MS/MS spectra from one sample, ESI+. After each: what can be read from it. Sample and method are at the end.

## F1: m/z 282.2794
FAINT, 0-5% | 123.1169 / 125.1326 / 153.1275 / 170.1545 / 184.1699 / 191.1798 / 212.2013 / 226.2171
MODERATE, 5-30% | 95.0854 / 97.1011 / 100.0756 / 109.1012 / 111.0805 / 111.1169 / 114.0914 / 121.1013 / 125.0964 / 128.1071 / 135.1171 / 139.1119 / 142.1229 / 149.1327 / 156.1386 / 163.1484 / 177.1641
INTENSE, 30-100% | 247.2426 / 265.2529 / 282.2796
A weak lead: FA 18:1 amide, C18H35NO, [M+H]+. tR 593 s.
Peak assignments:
95.0854 C7H11+
97.1011 C7H13+
100.0756 C5H10NO+
109.1012 C8H13+
111.0805 C7H11O+
111.1169 C8H15+
114.0914 C6H12NO+
121.1013 C9H13+
123.1169 C9H15+
125.0964 C8H13O+
125.1326 C9H17+
128.1071 C7H14NO+
135.1171 C10H15+
139.1119 C9H15O+
142.1229 C8H16NO+
149.1327 C11H17+
153.1275 C10H17O+
156.1386 C9H18NO+
170.1545 C10H20NO+
184.1699 C11H22NO+
212.2013 C13H26NO+
226.2171 C14H28NO+
247.2426 C18H31+
265.2529 C18H33O+
282.2796 precursor

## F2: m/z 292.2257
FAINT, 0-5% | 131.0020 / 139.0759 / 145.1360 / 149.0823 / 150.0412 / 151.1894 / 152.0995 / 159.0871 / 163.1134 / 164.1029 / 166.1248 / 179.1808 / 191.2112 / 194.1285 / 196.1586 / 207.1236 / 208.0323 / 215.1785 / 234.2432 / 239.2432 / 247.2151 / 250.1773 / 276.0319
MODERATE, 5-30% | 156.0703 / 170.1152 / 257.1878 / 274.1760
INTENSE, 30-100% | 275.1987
Ion formula probably C16H31NNaO2+. This ion alone may not settle the call. tR 595 s.
Peak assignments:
170.1152 C7H17NNaO2+
275.1987 C16H28NaO2+

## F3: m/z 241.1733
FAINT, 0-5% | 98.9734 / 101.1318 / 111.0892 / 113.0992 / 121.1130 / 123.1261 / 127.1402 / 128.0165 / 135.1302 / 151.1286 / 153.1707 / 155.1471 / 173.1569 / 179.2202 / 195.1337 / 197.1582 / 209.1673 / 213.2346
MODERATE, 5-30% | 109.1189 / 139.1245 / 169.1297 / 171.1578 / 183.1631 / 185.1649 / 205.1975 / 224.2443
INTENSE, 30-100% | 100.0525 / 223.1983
The ion is C13H25N2S+. A better scan would help confirm this. Much of the strong signal is not assigned to this ion. tR 597 s.

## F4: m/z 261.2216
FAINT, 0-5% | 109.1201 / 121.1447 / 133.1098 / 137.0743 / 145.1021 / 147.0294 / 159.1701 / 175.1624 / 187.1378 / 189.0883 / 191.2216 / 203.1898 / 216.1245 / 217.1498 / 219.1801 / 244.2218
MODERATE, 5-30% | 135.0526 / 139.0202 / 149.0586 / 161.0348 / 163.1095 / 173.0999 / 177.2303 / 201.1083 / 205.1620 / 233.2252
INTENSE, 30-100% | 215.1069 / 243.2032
The ion is C18H29O+. A better scan would help confirm this. Much of the strong signal is not assigned to this ion. tR 598 s.

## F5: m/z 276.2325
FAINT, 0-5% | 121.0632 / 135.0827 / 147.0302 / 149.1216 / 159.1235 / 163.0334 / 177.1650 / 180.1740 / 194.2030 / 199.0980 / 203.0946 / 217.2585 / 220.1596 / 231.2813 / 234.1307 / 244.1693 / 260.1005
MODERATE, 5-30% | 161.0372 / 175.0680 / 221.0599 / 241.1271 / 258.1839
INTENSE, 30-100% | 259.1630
The ion is C18H30NO+. A better scan would help confirm this. Much of the strong signal is not assigned to this ion. tR 605 s.

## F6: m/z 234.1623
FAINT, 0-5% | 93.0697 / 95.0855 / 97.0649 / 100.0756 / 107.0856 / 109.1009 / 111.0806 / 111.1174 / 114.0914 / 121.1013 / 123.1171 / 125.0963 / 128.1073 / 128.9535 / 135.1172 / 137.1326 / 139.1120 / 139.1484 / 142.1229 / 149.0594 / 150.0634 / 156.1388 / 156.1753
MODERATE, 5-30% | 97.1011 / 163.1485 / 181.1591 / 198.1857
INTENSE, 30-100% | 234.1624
Ion formula probably C12H25ClNO+. tR 605 s.
Peak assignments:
93.0697 C7H9+
95.0855 C7H11+
97.0649 C6H9O+
97.1011 C7H13+
100.0756 C5H10NO+
107.0856 C8H11+
109.1009 C8H13+
111.0806 C7H11O+
114.0914 C6H12NO+
121.1013 C9H13+
123.1171 C9H15+
125.0963 C8H13O+
128.1073 C7H14NO+
139.1484 C10H19+
142.1229 C8H16NO+
156.1388 C9H18NO+
198.1857 C12H24NO+
234.1624 precursor

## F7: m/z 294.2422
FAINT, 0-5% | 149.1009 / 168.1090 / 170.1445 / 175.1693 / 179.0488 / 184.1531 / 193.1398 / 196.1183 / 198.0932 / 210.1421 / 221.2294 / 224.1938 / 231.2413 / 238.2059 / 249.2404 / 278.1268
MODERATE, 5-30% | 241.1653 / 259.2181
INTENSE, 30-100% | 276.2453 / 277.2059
The ion is C18H32NO2+. A better scan would help confirm this. tR 610 s.

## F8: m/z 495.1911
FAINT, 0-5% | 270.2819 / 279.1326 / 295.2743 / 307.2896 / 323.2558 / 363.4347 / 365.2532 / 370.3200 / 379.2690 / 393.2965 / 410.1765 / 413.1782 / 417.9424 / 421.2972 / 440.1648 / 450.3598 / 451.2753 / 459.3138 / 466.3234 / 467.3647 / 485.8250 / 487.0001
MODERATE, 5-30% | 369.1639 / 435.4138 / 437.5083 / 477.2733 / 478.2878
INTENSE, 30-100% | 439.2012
Tentative formulas, best first: C30H27N2O5+ (score 0.09, explains 33%). tR 613 s.

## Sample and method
Organism: Homo sapiens
Instrument: LTQ Orbitrap Velos
Treatment: mock infection
Method: lipidomics, positive mode
Material: Calu-3 2B4 cells
Time: 12 hours
Title: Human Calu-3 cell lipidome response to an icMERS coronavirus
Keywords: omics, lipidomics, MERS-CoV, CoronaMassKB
